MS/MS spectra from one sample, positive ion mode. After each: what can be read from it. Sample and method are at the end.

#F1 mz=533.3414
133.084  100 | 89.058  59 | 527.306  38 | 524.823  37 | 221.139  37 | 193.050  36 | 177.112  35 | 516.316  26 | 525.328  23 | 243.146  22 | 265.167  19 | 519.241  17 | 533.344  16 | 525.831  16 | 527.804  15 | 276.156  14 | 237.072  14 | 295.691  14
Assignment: Mass differences fit NH3 to 516.316. By mass alone: 89.058 C4H9O2+. Commonly read as 89.058 (polyethylene glycol unit), though other structures fit. Retention 3.6 min.

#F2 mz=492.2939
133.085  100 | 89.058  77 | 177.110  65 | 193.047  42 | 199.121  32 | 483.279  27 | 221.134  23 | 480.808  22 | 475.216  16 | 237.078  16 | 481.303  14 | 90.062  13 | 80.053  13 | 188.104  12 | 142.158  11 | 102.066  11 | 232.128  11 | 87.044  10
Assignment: Best ion formula, uncertain: C27H42NO7+. A better scan would help confirm this. (p = 0.79). Retention 3.5 min.
Fragment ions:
  m/z 87.044 C4H7O2+
  m/z 142.158 C9H20N+
  m/z 188.104 C12H14NO+
  m/z 193.047 C10H9O4+
  m/z 221.134 C10H21O5+

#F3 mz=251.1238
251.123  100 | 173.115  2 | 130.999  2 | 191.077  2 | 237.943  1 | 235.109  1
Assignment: Best ion formula, uncertain: C12H20NaO4+. Retention 3.5 min.

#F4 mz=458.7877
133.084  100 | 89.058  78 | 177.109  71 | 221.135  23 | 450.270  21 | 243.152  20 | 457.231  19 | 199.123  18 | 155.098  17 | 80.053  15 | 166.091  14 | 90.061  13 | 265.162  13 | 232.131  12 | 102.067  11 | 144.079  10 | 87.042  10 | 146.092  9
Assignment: By mass alone: 89.058 C4H9O2+, 87.042 C4H7O2+. Commonly read as 89.058 (polyethylene glycol unit), though other structures fit. Retention 3.4 min.

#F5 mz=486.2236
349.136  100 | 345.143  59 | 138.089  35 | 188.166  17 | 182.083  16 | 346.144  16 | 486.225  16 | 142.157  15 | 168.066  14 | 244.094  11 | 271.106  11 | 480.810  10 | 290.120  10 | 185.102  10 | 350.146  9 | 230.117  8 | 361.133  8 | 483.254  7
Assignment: Tentative formulas, best first: C23H37NO8P+ 0.11. By mass alone: 142.157 C9H20N+. Retention 3.5 min.

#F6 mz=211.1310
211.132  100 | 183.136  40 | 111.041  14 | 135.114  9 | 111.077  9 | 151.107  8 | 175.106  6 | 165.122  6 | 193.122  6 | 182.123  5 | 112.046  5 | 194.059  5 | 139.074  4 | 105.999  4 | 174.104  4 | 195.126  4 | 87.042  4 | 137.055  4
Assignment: Composition C12H19O3+; not identified further. A better scan would help confirm this. Retention 3.5 min.

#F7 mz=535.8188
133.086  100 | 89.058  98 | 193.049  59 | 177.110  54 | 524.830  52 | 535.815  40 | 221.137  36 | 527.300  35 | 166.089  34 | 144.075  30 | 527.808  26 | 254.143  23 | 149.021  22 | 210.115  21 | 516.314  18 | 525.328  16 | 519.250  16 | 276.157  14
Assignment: By mass alone: 89.058 C4H9O2+. Commonly read as 89.058 (polyethylene glycol unit), though other structures fit. Retention 3.6 min.

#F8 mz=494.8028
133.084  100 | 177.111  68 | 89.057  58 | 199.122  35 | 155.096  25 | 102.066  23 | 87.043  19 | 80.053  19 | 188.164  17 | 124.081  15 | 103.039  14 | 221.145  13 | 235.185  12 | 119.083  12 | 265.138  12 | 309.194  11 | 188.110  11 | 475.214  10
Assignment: By mass alone: 89.057 C4H9O2+, 87.043 C4H7O2+. Commonly read as 89.057 (polyethylene glycol unit), though other structures fit. Retention 3.5 min.

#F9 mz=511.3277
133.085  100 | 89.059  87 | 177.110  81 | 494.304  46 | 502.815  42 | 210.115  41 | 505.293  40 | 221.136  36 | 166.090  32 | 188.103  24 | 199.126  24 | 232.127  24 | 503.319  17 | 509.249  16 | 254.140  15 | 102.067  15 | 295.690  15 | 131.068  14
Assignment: Best ion formula, uncertain: C28H47O8+. A better scan would help confirm this. (p = 0.70). Retention 3.5 min.
Fragment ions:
  m/z 131.068 C6H11O3+

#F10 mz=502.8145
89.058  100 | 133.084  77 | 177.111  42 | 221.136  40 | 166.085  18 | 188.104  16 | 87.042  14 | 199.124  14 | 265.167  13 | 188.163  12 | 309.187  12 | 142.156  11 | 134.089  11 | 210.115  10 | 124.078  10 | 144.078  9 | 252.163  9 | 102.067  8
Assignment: By mass alone: 142.156 C9H20N+, 89.058 C4H9O2+, 87.042 C4H7O2+. Commonly read as 89.058 (polyethylene glycol unit), though other structures fit. Retention 3.5 min.

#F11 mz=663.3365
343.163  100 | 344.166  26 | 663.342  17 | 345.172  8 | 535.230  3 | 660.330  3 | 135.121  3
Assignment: Best ion formula, uncertain: C34H48N4NaO8+. (p = 0.56). Retention 3.6 min.

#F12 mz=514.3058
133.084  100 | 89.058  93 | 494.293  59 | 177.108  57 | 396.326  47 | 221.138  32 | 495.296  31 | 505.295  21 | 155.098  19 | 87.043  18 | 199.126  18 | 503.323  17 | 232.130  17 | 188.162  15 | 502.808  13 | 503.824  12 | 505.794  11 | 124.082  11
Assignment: By mass alone: 89.058 C4H9O2+, 87.043 C4H7O2+. Commonly read as 89.058 (polyethylene glycol unit), though other structures fit. Retention 3.5 min.

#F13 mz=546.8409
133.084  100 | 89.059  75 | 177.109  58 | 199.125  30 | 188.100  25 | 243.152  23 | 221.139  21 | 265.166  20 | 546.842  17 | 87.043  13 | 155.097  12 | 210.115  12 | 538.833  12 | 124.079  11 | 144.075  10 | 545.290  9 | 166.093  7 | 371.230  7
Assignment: By mass alone: 89.059 C4H9O2+, 87.043 C4H7O2+. Commonly read as 89.059 (polyethylene glycol unit), though other structures fit. Retention 3.6 min.

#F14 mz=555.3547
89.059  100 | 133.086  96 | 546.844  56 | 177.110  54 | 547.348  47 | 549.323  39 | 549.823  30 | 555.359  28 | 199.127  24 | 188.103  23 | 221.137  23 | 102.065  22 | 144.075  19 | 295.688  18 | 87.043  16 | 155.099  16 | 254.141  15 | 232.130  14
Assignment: Best ion formula, uncertain: C30H51O9+. A better scan would help confirm this. (p = 0.72). Retention 3.6 min.
Fragment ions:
  m/z 87.043 C4H7O2+
  m/z 89.059 C4H9O2+
  m/z 133.086 C6H13O3+
  m/z 177.110 C8H17O4+
  m/z 221.137 C10H21O5+

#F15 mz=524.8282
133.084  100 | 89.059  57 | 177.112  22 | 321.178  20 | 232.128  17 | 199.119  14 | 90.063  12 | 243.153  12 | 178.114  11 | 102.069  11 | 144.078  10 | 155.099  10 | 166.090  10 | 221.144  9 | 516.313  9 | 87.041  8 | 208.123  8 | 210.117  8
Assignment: By mass alone: 89.059 C4H9O2+, 87.041 C4H7O2+. Commonly read as 89.059 (polyethylene glycol unit), though other structures fit. Retention 3.6 min.

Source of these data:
Species: Homo sapiens
Mass spectrometer: maXis impact HD
Study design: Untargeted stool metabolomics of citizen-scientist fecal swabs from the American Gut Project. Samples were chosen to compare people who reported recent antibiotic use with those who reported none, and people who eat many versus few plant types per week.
Material: stool (fecal swab)
Extract: 90% ethanol-water
Method: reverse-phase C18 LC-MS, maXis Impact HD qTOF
Study: American Gut Phase 1 - Metabolomics
Keywords: human, stool, fecal, metabolome
MassIVE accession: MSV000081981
